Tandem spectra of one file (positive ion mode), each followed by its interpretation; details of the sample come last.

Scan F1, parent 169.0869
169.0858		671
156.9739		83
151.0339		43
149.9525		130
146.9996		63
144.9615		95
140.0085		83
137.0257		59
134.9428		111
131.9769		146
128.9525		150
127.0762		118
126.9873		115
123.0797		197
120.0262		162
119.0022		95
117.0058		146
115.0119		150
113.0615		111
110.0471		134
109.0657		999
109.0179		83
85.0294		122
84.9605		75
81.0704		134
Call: Composition C9H13O3+; not identified further. This scan alone may not settle the call. Retention time: 204 s.

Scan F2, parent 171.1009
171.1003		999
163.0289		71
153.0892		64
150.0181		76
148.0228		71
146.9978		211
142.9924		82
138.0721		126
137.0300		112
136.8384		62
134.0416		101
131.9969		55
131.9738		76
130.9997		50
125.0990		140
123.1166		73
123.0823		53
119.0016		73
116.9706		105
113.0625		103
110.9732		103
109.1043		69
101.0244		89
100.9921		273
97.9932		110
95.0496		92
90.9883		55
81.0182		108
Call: Fragments with one fitting formula: 101.0244 C4H5O3+, 95.0496 C6H7O+. Retention time: 208 s.

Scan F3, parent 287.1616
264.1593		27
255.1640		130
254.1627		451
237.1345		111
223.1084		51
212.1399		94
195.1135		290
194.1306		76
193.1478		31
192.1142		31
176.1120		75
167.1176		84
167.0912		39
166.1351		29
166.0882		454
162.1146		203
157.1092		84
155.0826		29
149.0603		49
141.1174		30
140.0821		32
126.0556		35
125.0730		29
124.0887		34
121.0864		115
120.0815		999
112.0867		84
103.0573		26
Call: Fragments with one fitting formula: 157.1092 C6H13N4O+, 120.0815 C8H10N+. Retention time: 211 s.

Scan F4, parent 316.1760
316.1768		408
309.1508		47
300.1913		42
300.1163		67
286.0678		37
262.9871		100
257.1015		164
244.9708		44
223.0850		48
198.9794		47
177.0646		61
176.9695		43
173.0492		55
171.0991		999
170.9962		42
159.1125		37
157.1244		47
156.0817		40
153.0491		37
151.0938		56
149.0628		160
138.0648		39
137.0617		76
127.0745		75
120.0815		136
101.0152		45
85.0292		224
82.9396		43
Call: Fragments with one fitting formula: 120.0815 C8H10N+, 85.0292 C4H5O2+. Retention time: 211 s.

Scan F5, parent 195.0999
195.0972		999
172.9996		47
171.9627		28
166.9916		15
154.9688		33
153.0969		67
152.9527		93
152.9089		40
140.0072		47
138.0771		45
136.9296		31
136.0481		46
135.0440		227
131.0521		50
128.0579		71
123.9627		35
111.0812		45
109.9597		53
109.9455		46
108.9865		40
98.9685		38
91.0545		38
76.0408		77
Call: Fragments with one fitting formula: 111.0812 C7H11O+, 91.0545 C7H7+. Retention time: 212 s.

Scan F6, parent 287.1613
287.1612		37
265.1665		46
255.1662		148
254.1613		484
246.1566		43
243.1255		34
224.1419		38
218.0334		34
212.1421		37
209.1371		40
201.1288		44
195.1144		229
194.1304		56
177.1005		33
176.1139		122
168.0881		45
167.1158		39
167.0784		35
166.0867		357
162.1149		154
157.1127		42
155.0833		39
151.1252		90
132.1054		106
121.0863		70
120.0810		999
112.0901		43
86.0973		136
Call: Fragments with one fitting formula: 120.0810 C8H10N+, 86.0973 C5H12N+. Retention time: 214 s.

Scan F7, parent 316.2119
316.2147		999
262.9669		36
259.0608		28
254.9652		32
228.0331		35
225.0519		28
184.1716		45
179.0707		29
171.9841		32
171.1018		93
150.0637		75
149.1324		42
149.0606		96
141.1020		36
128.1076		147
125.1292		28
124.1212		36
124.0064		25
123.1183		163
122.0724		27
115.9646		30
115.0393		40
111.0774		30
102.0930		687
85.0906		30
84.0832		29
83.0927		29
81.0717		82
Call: Ion formula probably C16H30NO5+. This scan alone may not settle the call. Retention time: 214 s.

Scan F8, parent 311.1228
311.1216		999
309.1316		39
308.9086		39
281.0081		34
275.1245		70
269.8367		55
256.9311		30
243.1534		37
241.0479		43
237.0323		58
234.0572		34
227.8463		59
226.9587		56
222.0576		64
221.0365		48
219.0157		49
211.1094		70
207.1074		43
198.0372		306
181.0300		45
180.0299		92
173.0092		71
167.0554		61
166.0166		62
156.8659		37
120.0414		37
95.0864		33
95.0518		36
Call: Composition C12H20N2NaO6+; not identified further. Another ion of the same compound would help confirm this. Retention time: 217 s.

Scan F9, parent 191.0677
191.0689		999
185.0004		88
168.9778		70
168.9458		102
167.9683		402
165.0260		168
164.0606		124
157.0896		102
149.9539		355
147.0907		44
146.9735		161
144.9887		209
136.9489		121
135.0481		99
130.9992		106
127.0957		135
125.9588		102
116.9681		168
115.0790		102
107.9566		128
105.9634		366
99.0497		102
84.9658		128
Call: Composition C9H12NaO3+; not identified further. Another ion of the same compound would help confirm this. Much of the strong signal is not assigned to this ion. Retention time: 217 s.

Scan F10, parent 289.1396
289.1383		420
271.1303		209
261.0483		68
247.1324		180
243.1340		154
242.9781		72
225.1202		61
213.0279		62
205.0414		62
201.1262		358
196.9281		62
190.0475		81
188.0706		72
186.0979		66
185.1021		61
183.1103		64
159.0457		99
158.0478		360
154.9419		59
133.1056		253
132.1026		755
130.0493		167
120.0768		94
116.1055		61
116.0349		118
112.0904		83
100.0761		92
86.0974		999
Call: Likely formula C12H20N2O6 ([M+H]+, ion C12H21N2O6+). Likely class: Carboxylic acids and derivatives. (p = 0.74). Retention time: 220 s.
Peaks: m/z 86.0974 C5H12N+ | m/z 100.0761 C5H10NO+ (loss of C7H11NO5) | m/z 116.0349 C4H6NO3+ (loss of C8H15NO3) | m/z 132.1026 C6H14NO2+ (loss of C6H7NO4) | m/z 158.0478 C9H6N2O+• | m/z 159.0457 C10H7O2+ (loss of C2H14N2O4) | m/z 271.1303 C12H19N2O5+ (loss of H2O) | m/z 289.1383 C12H21N2O6+ (precursor)

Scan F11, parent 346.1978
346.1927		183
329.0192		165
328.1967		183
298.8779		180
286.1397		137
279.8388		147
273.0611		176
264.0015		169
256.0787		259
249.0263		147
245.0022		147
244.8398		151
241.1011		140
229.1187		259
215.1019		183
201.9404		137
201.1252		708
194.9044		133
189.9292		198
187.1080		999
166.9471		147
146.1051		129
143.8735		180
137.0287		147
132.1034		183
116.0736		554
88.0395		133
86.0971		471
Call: Ion formula probably C15H28N3O6+. Much of the strong signal is not assigned to this ion. Retention time: 220 s.

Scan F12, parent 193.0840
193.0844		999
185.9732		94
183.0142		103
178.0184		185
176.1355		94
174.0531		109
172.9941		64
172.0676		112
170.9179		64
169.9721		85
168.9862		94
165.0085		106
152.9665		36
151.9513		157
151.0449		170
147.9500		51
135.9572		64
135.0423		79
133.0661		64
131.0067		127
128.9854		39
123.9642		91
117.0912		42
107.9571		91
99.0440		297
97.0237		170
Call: Reads as inorganic or metal-containing ion. This scan alone may not settle the call. (p = 0.75). Retention time: 221 s.

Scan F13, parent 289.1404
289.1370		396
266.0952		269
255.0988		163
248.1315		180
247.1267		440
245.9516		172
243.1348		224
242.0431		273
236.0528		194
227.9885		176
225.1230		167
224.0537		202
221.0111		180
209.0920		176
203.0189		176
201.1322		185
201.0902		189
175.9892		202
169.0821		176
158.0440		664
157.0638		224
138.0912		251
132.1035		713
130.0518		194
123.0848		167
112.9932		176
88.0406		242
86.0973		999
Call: Ion formula probably C12H21N2O6+. This scan alone may not settle the call. Retention time: 221 s.

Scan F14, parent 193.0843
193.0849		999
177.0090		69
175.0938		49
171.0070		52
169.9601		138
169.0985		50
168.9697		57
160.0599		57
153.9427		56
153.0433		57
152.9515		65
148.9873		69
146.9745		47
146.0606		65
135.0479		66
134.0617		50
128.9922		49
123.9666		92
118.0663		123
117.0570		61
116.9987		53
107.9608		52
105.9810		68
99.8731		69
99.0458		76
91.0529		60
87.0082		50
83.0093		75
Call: Reads as inorganic or metal-containing ion. This scan alone may not settle the call. (p = 0.78). Retention time: 222 s.

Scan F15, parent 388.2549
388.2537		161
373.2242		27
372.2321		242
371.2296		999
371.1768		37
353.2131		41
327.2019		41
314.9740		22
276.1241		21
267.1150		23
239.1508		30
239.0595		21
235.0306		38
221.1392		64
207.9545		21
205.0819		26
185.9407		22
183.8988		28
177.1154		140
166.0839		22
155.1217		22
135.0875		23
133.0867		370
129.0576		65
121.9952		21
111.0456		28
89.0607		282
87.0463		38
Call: [M+NH4]+ of C16H34O9, probably Octaethylene glycol, OCCOCCOCCOCCOCCOCCOCCOCCO. Likely class: Organooxygen compounds. (p = 0.87). Retention time: 226 s.
Chance of each structure for C16H34O9 [M+NH4]+: 87% Octaethylene glycol, OCCOCCOCCOCCOCCOCCOCCOCCO | 13% other
Peaks: m/z 89.0607 C4H9O2+ (*CCOCCO) | m/z 133.0867 C6H13O3+ (*CCOCCOCCO) | m/z 177.1154 C11H15NO+• | m/z 327.2019 C14H31O8+ (*OCCOCCOCCOCCOCCOCCOCCO) | m/z 371.2296 C16H35O9+ (loss of NH3) | m/z 388.2537 C16H38NO9+ (precursor)

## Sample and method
Organism or sample type: Mus musculus
MS platform: maXis 4G
Setting: germ-free
Dose: undiluted
Extract: methanol
Material: peripheral blood plasma
Data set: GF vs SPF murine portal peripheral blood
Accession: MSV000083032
